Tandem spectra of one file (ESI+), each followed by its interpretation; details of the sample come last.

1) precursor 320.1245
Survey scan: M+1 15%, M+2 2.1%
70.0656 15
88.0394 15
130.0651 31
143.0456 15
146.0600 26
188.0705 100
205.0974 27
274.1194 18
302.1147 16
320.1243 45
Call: Tentatively aspartyltryptophan, NC(CC(=O)O)C(=O)NC(Cc1c[nH]c2ccccc12)C(=O)O or a related isomer (C15H17N3O5, [M+H]+). Class: Carboxylic acids and derivatives. Confidence 0.55. Retention time: 332 s. Energy setting: 30.
Possible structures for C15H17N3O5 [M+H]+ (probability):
0.55 aspartyltryptophan, NC(CC(=O)O)C(=O)NC(Cc1c[nH]c2ccccc12)C(=O)O
0.04 NC(CC(=O)NC(Cc1c[nH]c2ccccc12)C(=O)O)C(=O)O
0.41 other
Peaks:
70.0656 = C4H8N+
88.0394 = C3H6NO2+
130.0651 = C9H8N+
143.0456 = C5H7N2O3+
146.0600 = C9H8NO+
188.0705 = C11H10NO2+
205.0974 = C11H13N2O2+
274.1194 = C14H16N3O3+
302.1147 = C15H16N3O4+
320.1243 = C15H18N3O5+ precursor

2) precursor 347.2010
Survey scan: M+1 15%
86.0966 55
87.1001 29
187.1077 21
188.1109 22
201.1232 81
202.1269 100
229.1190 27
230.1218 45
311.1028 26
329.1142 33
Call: Composition C15H28N3O6+; not identified further. What was isolated is the M+1 isotope of that ion. Retention time: 333 s. Energy setting: 30.

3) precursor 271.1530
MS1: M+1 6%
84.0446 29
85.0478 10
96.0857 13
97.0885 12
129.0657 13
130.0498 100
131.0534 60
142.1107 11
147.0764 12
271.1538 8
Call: Mass differences fit C5H7NO3 to 142.1107. Fragments with one fitting formula: 84.0446 C4H6NO+. Possible markers: 84.0446 (glutamate or glutamine fragment). Retention time: 335 s. Energy setting: 30.

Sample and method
Acquired on: Thermo Scientific Q Exactive Plus
